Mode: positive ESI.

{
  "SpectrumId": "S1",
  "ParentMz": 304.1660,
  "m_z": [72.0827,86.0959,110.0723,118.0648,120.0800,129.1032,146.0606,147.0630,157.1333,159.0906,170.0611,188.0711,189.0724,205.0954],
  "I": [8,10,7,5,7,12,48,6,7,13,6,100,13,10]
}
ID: [M+H]+ of C16H21N3O3; a weak lead is Val-trp, CC(C)C(N)C(=O)NC(Cc1c[nH]c2ccccc12)C(=O)O or something close to it. Likely class: Carboxylic acids and derivatives. It comes off at 2.8 min.
Candidates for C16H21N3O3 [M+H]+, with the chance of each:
- Val-trp, CC(C)C(N)C(=O)NC(Cc1c[nH]c2ccccc12)C(=O)O 0.61
- 2-(2-aminopentanoylamino)-3-(1H-indol-3-yl)propanoic acid, CCCC(N)C(=O)NC(Cc1c[nH]c2ccccc12)C(=O)O 0.07
- tryptophylvaline, CC(C)C(NC(=O)C(N)Cc1c[nH]c2ccccc12)C(=O)O 0.04
- none of these 0.28
Fragment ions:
- 205.0954 C11H13N2O2+
- 188.0711 C11H10NO2+
- 170.0611 C11H8NO+
- 159.0906 C10H11N2+
- 157.1333 C8H17N2O+
- 146.0606 C9H8NO+
- 129.1032 C6H13N2O+
- 120.0800 C8H10N+
- 118.0648 C8H8N+
- 110.0723 C5H8N3+
- 86.0959 C5H12N+

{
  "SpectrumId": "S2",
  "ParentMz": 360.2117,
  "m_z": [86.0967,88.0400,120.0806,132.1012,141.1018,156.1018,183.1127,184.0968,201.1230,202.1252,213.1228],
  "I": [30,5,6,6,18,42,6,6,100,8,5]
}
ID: [M+H]+ of C16H29N3O6; a weak lead is Asp-Leu-Ile, CCC(C)C(NC(=O)C(CC(C)C)NC(=O)C(N)CC(=O)O)C(=O)O or something close to it. Likely class: Polypeptides. It comes off at 3.5 min.
Candidates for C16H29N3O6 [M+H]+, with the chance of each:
- Asp-Ile-Ile, CCC(C)C(NC(=O)C(NC(=O)C(N)CC(=O)O)C(C)CC)C(=O)O 0.11
- Asp-Leu-Ile, CCC(C)C(NC(=O)C(CC(C)C)NC(=O)C(N)CC(=O)O)C(=O)O 0.08
- Asp-Leu-Leu, CC(C)CC(NC(=O)C(CC(C)C)NC(=O)C(N)CC(=O)O)C(=O)O 0.07
- Asp-Ile-Leu, CCC(C)C(NC(=O)C(N)CC(=O)O)C(=O)NC(CC(C)C)C(=O)O 0.07
- none of these 0.67
Fragment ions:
- 213.1228 C10H17N2O3+
- 201.1230 C9H17N2O3+
- 184.0968 C9H14NO3+
- 183.1127 C9H15N2O2+
- 156.1018 C8H14NO2+
- 141.1018 C7H13N2O+
- 132.1012 C6H14NO2+
- 120.0806 C8H10N+
- 88.0400 C3H6NO2+
- 86.0967 C5H12N+

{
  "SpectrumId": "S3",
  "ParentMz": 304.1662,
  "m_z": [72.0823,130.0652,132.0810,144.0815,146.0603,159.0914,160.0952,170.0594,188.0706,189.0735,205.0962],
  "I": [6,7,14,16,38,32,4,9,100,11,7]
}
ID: [M+H]+ of C16H21N3O3; a weak lead is Val-trp, CC(C)C(N)C(=O)NC(Cc1c[nH]c2ccccc12)C(=O)O or something close to it. Likely class: Carboxylic acids and derivatives. It comes off at 2.9 min.
Candidates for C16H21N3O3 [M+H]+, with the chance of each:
- Val-trp, CC(C)C(N)C(=O)NC(Cc1c[nH]c2ccccc12)C(=O)O 0.63
- 2-(2-aminopentanoylamino)-3-(1H-indol-3-yl)propanoic acid, CCCC(N)C(=O)NC(Cc1c[nH]c2ccccc12)C(=O)O 0.07
- tryptophylvaline, CC(C)C(NC(=O)C(N)Cc1c[nH]c2ccccc12)C(=O)O 0.04
- none of these 0.26
Fragment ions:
- 205.0962 C11H13N2O2+
- 188.0706 C11H10NO2+
- 170.0594 C11H8NO+
- 159.0914 C10H11N2+
- 146.0603 C9H8NO+
- 144.0815 C10H10N+
- 132.0810 C9H10N+
- 130.0652 C9H8N+
- 72.0823 C4H10N+

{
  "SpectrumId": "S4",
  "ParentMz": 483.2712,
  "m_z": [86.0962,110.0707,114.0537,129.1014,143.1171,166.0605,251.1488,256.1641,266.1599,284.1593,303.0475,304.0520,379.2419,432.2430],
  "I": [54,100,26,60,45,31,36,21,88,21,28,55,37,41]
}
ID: By mass alone: 86.0962 C5H12N+. It comes off at 3.8 min.

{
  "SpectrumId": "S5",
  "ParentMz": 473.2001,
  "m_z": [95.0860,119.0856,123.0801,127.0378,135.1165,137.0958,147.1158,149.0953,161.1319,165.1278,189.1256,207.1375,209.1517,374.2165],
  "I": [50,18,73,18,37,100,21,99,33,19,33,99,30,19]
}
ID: Losses from the precursor: C12H20O10 to 149.0953. By mass alone: 95.0860 C7H11+. It comes off at 3.6 min.

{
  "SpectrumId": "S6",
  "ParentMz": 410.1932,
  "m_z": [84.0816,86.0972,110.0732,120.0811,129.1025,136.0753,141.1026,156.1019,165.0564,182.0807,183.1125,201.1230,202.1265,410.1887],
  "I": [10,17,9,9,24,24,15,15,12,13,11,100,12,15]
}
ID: Ion C19H28N3O7+, likely [M+H]+ of C19H27N3O7; structure open. Likely class: Polypeptides. It comes off at 3.0 min.
Candidates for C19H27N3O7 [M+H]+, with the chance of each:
- Asp-Leu-Tyr, CC(C)CC(NC(=O)C(N)CC(=O)O)C(=O)NC(Cc1ccc(O)cc1)C(=O)O 0.30
- Asp-Ile-Tyr, CCC(C)C(NC(=O)C(N)CC(=O)O)C(=O)NC(Cc1ccc(O)cc1)C(=O)O 0.07
- none of these 0.63
Fragment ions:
- 410.1887 C19H28N3O7+ precursor
- 201.1230 C9H17N2O3+
- 183.1125 C9H15N2O2+
- 182.0807 C9H12NO3+
- 156.1019 C8H14NO2+
- 141.1026 C7H13N2O+
- 136.0753 C8H10NO+
- 129.1025 C6H13N2O+
- 120.0811 C8H10N+
- 86.0972 C5H12N+
- 84.0816 C5H10N+

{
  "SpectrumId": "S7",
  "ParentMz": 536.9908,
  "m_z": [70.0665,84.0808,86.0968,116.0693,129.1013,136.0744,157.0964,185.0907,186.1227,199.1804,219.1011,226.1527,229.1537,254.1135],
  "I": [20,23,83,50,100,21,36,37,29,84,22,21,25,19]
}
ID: By mass alone: 116.0693 C5H10NO2+, 86.0968 C5H12N+, 84.0808 C5H10N+, 70.0665 C4H8N+. Possible markers: 86.0968 (leucine or isoleucine immonium), 84.0808 (lysine or pipecolate immonium), 70.0665 (proline immonium). It comes off at 3.8 min.

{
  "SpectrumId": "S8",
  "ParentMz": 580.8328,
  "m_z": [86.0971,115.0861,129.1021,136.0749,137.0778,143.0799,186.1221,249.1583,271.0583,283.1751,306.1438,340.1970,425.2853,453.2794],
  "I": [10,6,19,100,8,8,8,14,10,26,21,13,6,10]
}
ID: By mass alone: 115.0861 C5H11N2O+, 86.0971 C5H12N+. It comes off at 4.0 min.

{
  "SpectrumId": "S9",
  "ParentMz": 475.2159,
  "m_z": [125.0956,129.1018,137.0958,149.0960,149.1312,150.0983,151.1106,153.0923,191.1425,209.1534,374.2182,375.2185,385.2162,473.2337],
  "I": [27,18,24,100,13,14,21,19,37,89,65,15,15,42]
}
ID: Losses from the precursor: C12H20O10 to 151.1106. It comes off at 3.6 min.

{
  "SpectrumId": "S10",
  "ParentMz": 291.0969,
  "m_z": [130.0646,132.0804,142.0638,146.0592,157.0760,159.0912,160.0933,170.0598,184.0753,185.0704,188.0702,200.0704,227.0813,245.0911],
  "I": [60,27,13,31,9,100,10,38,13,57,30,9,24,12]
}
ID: [M+H]+ of C14H14N2O5; best candidate, uncertain: Malonyltryptophan, O=C(O)CC(=O)NC(Cc1c[nH]c2ccccc12)C(=O)O. Likely class: Carboxylic acids and derivatives. It comes off at 3.6 min.
Candidates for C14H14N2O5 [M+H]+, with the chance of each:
- Malonyltryptophan, O=C(O)CC(=O)NC(Cc1c[nH]c2ccccc12)C(=O)O 0.67
- none of these 0.33
Fragment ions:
- 245.0911 C13H13N2O3+
- 227.0813 C13H11N2O2+
- 200.0704 C12H10NO2+
- 188.0702 C11H10NO2+
- 185.0704 C11H9N2O+
- 184.0753 C12H10NO+
- 170.0598 C11H8NO+
- 159.0912 C10H11N2+
- 157.0760 C10H9N2+
- 146.0592 C9H8NO+
- 142.0638 C10H8N+
- 132.0804 C9H10N+
- 130.0646 C9H8N+

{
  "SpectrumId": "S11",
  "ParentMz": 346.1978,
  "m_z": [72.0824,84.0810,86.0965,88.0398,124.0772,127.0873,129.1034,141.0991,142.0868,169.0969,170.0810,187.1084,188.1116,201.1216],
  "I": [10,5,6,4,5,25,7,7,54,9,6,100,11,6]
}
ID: [M+H]+ of C15H27N3O6; a weak lead is Asp-Val-Leu, CC(C)CC(NC(=O)C(NC(=O)C(N)CC(=O)O)C(C)C)C(=O)O or something close to it. Likely class: Polypeptides. It comes off at 2.9 min.
Candidates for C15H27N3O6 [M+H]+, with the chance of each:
- Asp-Val-Leu, CC(C)CC(NC(=O)C(NC(=O)C(N)CC(=O)O)C(C)C)C(=O)O 0.14
- Asp-Val-Ile, CCC(C)C(NC(=O)C(NC(=O)C(N)CC(=O)O)C(C)C)C(=O)O 0.08
- none of these 0.78
Fragment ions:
- 201.1216 C9H17N2O3+
- 187.1084 C8H15N2O3+
- 170.0810 C8H12NO3+
- 169.0969 C8H13N2O2+
- 142.0868 C7H12NO2+
- 129.1034 C6H13N2O+
- 127.0873 C6H11N2O+
- 124.0772 C7H10NO+
- 88.0398 C3H6NO2+
- 86.0965 C5H12N+
- 84.0810 C5H10N+
- 72.0824 C4H10N+

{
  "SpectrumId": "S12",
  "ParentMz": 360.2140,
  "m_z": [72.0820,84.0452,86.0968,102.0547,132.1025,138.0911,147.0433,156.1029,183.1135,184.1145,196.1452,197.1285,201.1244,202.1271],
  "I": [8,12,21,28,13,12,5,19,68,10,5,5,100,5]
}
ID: [M+H]+ of C16H29N3O6; a weak lead is Glu-Val-Leu, CC(C)CC(NC(=O)C(NC(=O)C(N)CCC(=O)O)C(C)C)C(=O)O or something close to it. It comes off at 2.5 min.
Candidates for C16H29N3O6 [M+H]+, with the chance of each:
- Glu-Val-Leu, CC(C)CC(NC(=O)C(NC(=O)C(N)CCC(=O)O)C(C)C)C(=O)O 0.32
- Glu-Val-Ile, CCC(C)C(NC(=O)C(NC(=O)C(N)CCC(=O)O)C(C)C)C(=O)O 0.11
- none of these 0.57
Fragment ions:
- 201.1244 C9H17N2O3+
- 197.1285 C10H17N2O2+
- 196.1452 C10H18N3O+
- 183.1135 C9H15N2O2+
- 156.1029 C8H14NO2+
- 147.0433 C9H7O2+
- 138.0911 C8H12NO+
- 132.1025 C6H14NO2+
- 102.0547 C4H8NO2+
- 86.0968 C5H12N+
- 84.0452 C4H6NO+
- 72.0820 C4H10N+

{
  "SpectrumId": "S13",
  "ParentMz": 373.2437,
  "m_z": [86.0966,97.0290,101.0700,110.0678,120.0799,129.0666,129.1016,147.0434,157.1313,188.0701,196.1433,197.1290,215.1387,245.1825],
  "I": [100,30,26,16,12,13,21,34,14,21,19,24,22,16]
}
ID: Ion C17H33N4O5+, likely [M+H]+ of C17H32N4O5; structure open. A better scan would help confirm this. It comes off at 3.5 min.
Fragment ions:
- 215.1387 C10H19N2O3+
- 197.1290 C10H17N2O2+
- 196.1433 C10H18N3O+
- 188.0701 C11H10NO2+
- 147.0434 C9H7O2+
- 129.1016 C6H13N2O+
- 129.0666 C5H9N2O2+
- 120.0799 C8H10N+
- 101.0700 C4H9N2O+
- 97.0290 C5H5O2+
- 86.0966 C5H12N+

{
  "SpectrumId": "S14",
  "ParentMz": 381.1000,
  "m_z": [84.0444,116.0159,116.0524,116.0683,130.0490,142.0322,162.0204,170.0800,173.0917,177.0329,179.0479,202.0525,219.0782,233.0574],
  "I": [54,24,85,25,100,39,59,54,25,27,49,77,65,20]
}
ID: Candidate ion formulas, none certain: C19H17N4O3S+ (score 0.08, explains 94%). It comes off at 3.9 min.

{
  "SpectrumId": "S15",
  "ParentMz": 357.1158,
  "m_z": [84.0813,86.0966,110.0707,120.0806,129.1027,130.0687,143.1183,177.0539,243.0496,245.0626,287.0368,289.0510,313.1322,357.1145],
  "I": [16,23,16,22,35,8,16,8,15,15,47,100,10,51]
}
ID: By mass alone: 86.0966 C5H12N+, 84.0813 C5H10N+. Possible markers: 86.0966 (leucine or isoleucine immonium), 84.0813 (lysine or pipecolate immonium). It comes off at 3.1 min.

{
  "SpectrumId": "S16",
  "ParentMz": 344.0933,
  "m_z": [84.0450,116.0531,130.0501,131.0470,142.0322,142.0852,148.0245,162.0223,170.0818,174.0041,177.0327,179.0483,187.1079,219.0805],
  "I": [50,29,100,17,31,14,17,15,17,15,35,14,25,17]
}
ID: By mass alone: 84.0450 C4H6NO+. Possible markers: 84.0450 (glutamate or glutamine fragment). It comes off at 2.8 min.

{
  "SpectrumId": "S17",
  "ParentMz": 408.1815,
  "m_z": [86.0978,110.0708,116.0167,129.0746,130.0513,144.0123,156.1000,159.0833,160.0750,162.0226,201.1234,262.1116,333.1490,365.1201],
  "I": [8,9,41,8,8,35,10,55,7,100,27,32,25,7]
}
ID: Ion C16H30N3O7S+, likely [M+H]+ of C16H29N3O7S; structure open. Likely class: Carboxylic acids and derivatives. It comes off at 2.8 min.
Fragment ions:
- 333.1490 C14H25N2O5S+
- 262.1116 C11H20NO4S+
- 201.1234 C9H17N2O3+
- 162.0226 C5H8NO3S+
- 160.0750 C10H10NO+
- 159.0833 C8H15OS+
- 130.0513 C5H8NO3+
- 129.0746 C7H13S+
- 116.0167 C4H6NOS+
- 110.0708 C5H8N3+
- 86.0978 C5H12N+

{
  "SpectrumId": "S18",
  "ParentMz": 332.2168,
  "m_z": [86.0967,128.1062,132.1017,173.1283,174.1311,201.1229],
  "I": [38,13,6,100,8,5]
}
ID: [M+H]+ of C15H29N3O5; a weak lead is Ser-Ile-Leu, CCC(C)C(NC(=O)C(N)CO)C(=O)NC(CC(C)C)C(=O)O or something close to it. Likely class: Carboxylic acids and derivatives. It comes off at 3.6 min.
Candidates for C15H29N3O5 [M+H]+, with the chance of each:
- Ser-Ile-Ile, CCC(C)C(NC(=O)C(NC(=O)C(N)CO)C(C)CC)C(=O)O 0.16
- Ser-Ile-Leu, CCC(C)C(NC(=O)C(N)CO)C(=O)NC(CC(C)C)C(=O)O 0.10
- Ser-Leu-Leu, CC(C)CC(NC(=O)C(CC(C)C)NC(=O)C(N)CO)C(=O)O 0.04
- Ser-Leu-Ile, CCC(C)C(NC(=O)C(CC(C)C)NC(=O)C(N)CO)C(=O)O 0.04
- none of these 0.66
Fragment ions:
- 201.1229 C9H17N2O3+
- 173.1283 C8H17N2O2+
- 132.1017 C6H14NO2+
- 128.1062 C7H14NO+
- 86.0967 C5H12N+

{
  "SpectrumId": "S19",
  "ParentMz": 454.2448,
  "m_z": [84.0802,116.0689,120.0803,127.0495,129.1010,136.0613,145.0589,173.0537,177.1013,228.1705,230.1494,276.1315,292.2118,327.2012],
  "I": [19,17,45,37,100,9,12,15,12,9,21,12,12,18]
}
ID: By mass alone: 116.0689 C5H10NO2+, 84.0802 C5H10N+. Possible markers: 84.0802 (lysine or pipecolate immonium). It comes off at 3.9 min.

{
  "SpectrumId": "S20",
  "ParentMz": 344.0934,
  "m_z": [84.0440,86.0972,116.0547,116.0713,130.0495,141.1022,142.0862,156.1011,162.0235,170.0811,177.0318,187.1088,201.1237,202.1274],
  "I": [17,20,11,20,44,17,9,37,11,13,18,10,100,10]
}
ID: By mass alone: 116.0713 C5H10NO2+, 86.0972 C5H12N+. Possible markers: 86.0972 (leucine or isoleucine immonium). It comes off at 2.6 min.

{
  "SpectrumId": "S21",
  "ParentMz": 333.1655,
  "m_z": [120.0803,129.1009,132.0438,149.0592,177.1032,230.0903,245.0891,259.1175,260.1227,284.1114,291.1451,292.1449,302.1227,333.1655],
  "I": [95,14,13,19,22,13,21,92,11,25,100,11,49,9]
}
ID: Tentative composition C15H21N6O3+. It comes off at 3.6 min.
Fragment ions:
- 333.1655 C15H21N6O3+ precursor
- 302.1227 C14H16N5O3+
- 291.1451 C14H19N4O3+
- 284.1114 C14H14N5O2+
- 259.1175 C13H15N4O2+
- 177.1032 C10H13N2O+
- 149.0592 C9H9O2+
- 132.0438 C8H6NO+
- 120.0803 C8H10N+

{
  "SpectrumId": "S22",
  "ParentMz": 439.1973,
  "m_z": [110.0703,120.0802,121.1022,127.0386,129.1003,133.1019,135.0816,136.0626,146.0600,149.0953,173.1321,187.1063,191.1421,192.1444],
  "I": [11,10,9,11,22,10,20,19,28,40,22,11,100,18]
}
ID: By mass alone: 133.1019 C10H13+, 121.1022 C9H13+. It comes off at 3.4 min.

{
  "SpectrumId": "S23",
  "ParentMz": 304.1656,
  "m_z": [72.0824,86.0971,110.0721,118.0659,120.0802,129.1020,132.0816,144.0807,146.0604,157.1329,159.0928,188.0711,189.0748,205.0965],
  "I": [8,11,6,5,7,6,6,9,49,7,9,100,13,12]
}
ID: [M+H]+ of C16H21N3O3; a weak lead is Val-trp, CC(C)C(N)C(=O)NC(Cc1c[nH]c2ccccc12)C(=O)O or something close to it. Likely class: Carboxylic acids and derivatives. It comes off at 2.8 min.
Candidates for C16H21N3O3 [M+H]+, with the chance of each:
- Val-trp, CC(C)C(N)C(=O)NC(Cc1c[nH]c2ccccc12)C(=O)O 0.62
- 2-(2-aminopentanoylamino)-3-(1H-indol-3-yl)propanoic acid, CCCC(N)C(=O)NC(Cc1c[nH]c2ccccc12)C(=O)O 0.07
- tryptophylvaline, CC(C)C(NC(=O)C(N)Cc1c[nH]c2ccccc12)C(=O)O 0.04
- none of these 0.27
Fragment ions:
- 205.0965 C11H13N2O2+
- 188.0711 C11H10NO2+
- 159.0928 C10H11N2+
- 157.1329 C8H17N2O+
- 146.0604 C9H8NO+
- 144.0807 C10H10N+
- 132.0816 C9H10N+
- 129.1020 C6H13N2O+
- 120.0802 C8H10N+
- 118.0659 C8H8N+
- 110.0721 C5H8N3+
- 86.0971 C5H12N+
- 72.0824 C4H10N+

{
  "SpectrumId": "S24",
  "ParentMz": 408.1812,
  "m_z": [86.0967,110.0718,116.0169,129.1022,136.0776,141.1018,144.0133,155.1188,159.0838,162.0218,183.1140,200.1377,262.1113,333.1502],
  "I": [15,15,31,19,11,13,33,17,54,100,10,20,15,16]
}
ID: Ion C16H30N3O7S+, likely [M+H]+ of C16H29N3O7S; structure open. Likely class: Carboxylic acids and derivatives. It comes off at 2.9 min.
Fragment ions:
- 333.1502 C14H25N2O5S+
- 262.1113 C11H20NO4S+
- 200.1377 C9H18N3O2+
- 183.1140 C9H15N2O2+
- 162.0218 C5H8NO3S+
- 159.0838 C8H15OS+
- 155.1188 C8H15N2O+
- 144.0133 CH6NO7+
- 141.1018 C7H13N2O+
- 136.0776 C5H14NOS+
- 129.1022 C6H13N2O+
- 116.0169 C4H6NOS+
- 110.0718 C5H8N3+
- 86.0967 C5H12N+

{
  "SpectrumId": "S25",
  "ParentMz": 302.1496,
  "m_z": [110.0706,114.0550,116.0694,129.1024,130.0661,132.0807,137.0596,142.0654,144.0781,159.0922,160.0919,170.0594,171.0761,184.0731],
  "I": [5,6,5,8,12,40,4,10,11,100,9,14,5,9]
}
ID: Likely trp-pro, NC(Cc1c[nH]c2ccccc12)C(=O)N1CCCC1C(=O)O or a close isomer (C16H19N3O3, [M+H]+). Likely class: Carboxylic acids and derivatives. It comes off at 3.3 min.
Candidates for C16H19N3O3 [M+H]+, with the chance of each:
- trp-pro, NC(Cc1c[nH]c2ccccc12)C(=O)N1CCCC1C(=O)O 0.83
- none of these 0.17
Fragment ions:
- 184.0731 C7H10N3O3+
- 171.0761 C7H11N2O3+
- 170.0594 C11H8NO+
- 159.0922 C10H11N2+
- 142.0654 C10H8N+
- 137.0596 C8H9O2+
- 132.0807 C9H10N+
- 130.0661 C9H8N+
- 129.1024 C6H13N2O+
- 116.0694 C5H10NO2+
- 114.0550 C5H8NO2+
- 110.0706 C5H8N3+

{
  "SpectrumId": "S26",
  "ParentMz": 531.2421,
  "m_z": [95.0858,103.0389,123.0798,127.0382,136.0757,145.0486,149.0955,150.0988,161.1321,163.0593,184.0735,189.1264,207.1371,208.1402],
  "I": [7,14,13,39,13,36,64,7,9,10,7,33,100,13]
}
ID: Ion C25H39O12+, likely [M+H]+ of C25H38O12; structure open. It comes off at 3.7 min.
Fragment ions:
- 207.1371 C13H19O2+
- 189.1264 C13H17O+
- 163.0593 C6H11O5+
- 161.1321 C12H17+
- 149.0955 C10H13O+
- 145.0486 C6H9O4+
- 127.0382 C6H7O3+
- 123.0798 C8H11O+
- 103.0389 C4H7O3+
- 95.0858 C7H11+

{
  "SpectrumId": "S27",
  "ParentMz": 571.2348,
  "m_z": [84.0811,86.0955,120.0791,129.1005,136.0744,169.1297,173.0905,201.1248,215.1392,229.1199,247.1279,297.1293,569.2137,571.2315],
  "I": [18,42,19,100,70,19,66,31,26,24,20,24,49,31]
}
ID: Losses from the precursor: C12H20O10 to 247.1279. By mass alone: 86.0955 C5H12N+, 84.0811 C5H10N+. Possible markers: 84.0811 (lysine or pipecolate immonium). It comes off at 4.0 min.

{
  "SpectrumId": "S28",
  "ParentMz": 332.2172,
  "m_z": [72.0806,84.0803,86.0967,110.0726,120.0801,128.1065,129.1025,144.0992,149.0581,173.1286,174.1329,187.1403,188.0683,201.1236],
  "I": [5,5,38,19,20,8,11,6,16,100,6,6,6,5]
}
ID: Ion C15H30N3O5+, likely [M+H]+ of C15H29N3O5; structure open. A better scan would help confirm this. It comes off at 3.5 min.
Candidates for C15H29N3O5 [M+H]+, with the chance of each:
- Ile-Ser-Ile, CCC(C)C(N)C(=O)NC(CO)C(=O)NC(C(=O)O)C(C)CC 0.09
- Leu-Ser-Leu, CC(C)CC(N)C(=O)NC(CO)C(=O)NC(CC(C)C)C(=O)O 0.05
- Ile-Ser-Leu, CCC(C)C(N)C(=O)NC(CO)C(=O)NC(CC(C)C)C(=O)O 0.04
- Leu-Ser-Ile, CCC(C)C(NC(=O)C(CO)NC(=O)C(N)CC(C)C)C(=O)O 0.03
- none of these 0.79
Fragment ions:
- 201.1236 C9H17N2O3+
- 173.1286 C8H17N2O2+
- 129.1025 C6H13N2O+
- 128.1065 C7H14NO+
- 120.0801 C8H10N+
- 86.0967 C5H12N+
- 84.0803 C5H10N+
- 72.0806 C4H10N+

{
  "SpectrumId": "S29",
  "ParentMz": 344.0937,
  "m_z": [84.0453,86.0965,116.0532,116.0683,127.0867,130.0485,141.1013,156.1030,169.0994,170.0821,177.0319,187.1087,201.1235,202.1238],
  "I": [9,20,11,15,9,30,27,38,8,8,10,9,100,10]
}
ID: By mass alone: 86.0965 C5H12N+, 84.0453 C4H6NO+. Possible markers: 86.0965 (leucine or isoleucine immonium). It comes off at 2.6 min.

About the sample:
Source given for the study: food metagenome
MS platform: maXis
Sample: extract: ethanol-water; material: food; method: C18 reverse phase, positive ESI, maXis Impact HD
Study: GFOP - Food - Plate1-26;28
